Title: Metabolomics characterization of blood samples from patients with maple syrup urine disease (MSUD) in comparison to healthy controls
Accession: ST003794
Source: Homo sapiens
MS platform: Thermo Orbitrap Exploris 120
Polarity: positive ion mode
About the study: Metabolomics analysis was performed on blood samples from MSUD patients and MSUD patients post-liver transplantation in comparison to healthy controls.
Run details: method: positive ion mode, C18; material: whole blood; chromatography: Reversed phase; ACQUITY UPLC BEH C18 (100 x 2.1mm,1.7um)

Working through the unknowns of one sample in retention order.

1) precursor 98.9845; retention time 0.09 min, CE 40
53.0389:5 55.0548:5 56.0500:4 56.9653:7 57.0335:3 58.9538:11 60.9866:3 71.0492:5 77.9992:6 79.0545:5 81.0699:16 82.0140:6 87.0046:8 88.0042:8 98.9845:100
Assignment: Unassigned. The spectrum may be mixed.

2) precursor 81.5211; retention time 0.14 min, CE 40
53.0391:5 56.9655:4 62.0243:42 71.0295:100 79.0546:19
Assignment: Not annotated. The spectrum may be mixed.

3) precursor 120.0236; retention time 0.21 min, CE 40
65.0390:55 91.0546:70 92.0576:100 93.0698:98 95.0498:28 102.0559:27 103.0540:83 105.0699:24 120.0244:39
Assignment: Unassigned. The spectrum may be mixed.

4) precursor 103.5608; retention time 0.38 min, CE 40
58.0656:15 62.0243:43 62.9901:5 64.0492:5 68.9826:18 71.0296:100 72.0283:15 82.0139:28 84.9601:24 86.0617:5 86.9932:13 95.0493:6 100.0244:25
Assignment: Unassigned. The spectrum may be mixed.

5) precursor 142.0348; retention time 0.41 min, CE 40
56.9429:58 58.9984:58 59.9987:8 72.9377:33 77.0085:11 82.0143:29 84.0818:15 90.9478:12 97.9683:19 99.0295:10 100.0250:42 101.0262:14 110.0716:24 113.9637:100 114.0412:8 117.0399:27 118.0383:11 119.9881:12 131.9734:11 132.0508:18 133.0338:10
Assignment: Precursor loses C2H2O to 100.0250. The spectrum may be mixed.

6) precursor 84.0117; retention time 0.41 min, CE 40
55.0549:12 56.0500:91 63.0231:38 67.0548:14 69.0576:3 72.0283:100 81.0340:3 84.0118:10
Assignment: No confident match or formula. The spectrum may be mixed.

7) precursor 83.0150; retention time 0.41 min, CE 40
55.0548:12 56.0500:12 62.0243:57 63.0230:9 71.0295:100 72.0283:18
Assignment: Not annotated. The spectrum may be mixed.

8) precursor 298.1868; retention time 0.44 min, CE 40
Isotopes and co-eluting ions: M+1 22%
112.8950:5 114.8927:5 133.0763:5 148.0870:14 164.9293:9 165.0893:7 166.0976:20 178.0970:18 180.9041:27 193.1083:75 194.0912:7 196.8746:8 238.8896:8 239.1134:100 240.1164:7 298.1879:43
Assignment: Tentative composition C13H24N5O3+. (p = 0.76).
Candidates for C13H24N5O3 [M]+, with the chance of each: 0.26 Diphthamide, C[N+](C)(C)C(CCc1nc(CC(N)C(=O)O)c[nH]1)C(N)=O; 0.74 other
Peaks: 133.0763 C8H9N2+ (C5H15N3O3 lost); 148.0870 C8H10N3+ (C5H14N2O3 lost); 166.0976 C8H12N3O+ (C5H12N2O2 lost); 178.0970 C9H12N3O+ (C4H12N2O2 lost); 193.1083 C9H13N4O+ (C4H11NO2 lost); 239.1134 C10H15N4O3+ (C3H9N lost); 298.1879 C13H24N5O3+ precursor

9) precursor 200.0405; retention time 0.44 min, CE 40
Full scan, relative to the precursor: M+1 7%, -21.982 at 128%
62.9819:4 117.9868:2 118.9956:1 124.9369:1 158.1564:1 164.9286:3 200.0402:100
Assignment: Likely inorganic or metal-containing ion. (p = 0.80)

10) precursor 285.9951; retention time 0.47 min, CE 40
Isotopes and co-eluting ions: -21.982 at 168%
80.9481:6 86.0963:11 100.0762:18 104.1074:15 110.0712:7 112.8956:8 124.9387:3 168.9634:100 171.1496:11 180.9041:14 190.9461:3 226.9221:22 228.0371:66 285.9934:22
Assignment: Precursor loses C3H9N to 226.9221.

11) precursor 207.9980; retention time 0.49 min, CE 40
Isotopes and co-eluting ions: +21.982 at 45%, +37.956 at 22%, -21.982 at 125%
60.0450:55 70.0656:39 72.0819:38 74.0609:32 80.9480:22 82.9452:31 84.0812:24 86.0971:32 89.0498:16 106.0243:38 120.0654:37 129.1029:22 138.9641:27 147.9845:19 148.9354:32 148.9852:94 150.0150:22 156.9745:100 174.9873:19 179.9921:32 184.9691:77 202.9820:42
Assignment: No confident match or formula.

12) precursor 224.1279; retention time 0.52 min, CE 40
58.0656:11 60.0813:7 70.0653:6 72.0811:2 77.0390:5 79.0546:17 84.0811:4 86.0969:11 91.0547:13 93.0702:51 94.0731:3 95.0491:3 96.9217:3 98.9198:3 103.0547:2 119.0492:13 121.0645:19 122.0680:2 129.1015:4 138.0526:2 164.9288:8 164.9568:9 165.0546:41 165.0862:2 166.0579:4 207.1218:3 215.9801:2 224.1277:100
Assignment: Precursor loses C3H9N to 165.0546. Small ions: 121.0645 C8H9O+, 95.0491 C6H7O+, 93.0702 C7H9+, 91.0547 C7H7+, 86.0969 C5H12N+, 84.0811 C5H10N+, 79.0546 C6H7+, 77.0390 C6H5+, 70.0653 C4H8N+, 60.0813 C3H10N+, 58.0656 C3H8N+. Often a marker: 91.0547 (benzyl or tropylium), 86.0969 (leucine or isoleucine immonium); isomers are possible. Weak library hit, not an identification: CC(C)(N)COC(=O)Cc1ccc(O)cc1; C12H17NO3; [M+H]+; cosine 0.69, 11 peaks. The spectrum may be mixed.

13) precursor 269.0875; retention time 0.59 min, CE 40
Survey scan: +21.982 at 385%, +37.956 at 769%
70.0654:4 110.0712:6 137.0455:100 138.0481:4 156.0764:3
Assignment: [M+H]+ of C10H12N4O5, probably Inosine, O=c1nc[nH]c2c1ncn2C1OC(CO)C(O)C1O. Class: Purine nucleosides. (p = 0.88).
Candidates for C10H12N4O5 [M+H]+, with the chance of each: 0.88 Inosine, O=c1nc[nH]c2c1ncn2C1OC(CO)C(O)C1O; 0.12 other
Peaks: 110.0712 C5H8N3+ (C5H5NO5 lost); 137.0455 C5H5N4O+ (C5H8O4 lost)

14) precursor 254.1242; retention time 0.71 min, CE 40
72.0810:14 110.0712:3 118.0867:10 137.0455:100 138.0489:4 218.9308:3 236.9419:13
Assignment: Tentative composition C10H16N5O3+. (p = 0.71).
Candidates for C10H12N4O3 [M+NH4]+, with the chance of each: 0.30 Didanosine, O=c1nc[nH]c2c1ncn2C1CCC(CO)O1; 0.70 other
Peaks: 72.0810 C4H10N+ (C6H6N4O3 lost); 118.0867 C5H12NO2+ (C5H4N4O lost); 137.0455 C5H5N4O+ (C5H11NO2 lost)

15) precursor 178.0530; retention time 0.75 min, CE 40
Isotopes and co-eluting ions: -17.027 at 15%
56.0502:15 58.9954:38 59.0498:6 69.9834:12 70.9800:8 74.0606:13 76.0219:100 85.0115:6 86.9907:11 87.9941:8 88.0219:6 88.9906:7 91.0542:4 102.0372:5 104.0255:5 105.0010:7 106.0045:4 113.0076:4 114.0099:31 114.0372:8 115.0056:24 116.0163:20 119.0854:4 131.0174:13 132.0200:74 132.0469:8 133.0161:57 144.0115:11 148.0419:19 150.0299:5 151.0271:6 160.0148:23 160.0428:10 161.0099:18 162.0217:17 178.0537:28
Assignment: Tentative composition C6H12NO3S+.

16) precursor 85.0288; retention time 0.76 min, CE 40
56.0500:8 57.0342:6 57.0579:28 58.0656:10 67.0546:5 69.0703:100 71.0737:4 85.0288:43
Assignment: Unknown. The spectrum may be mixed.
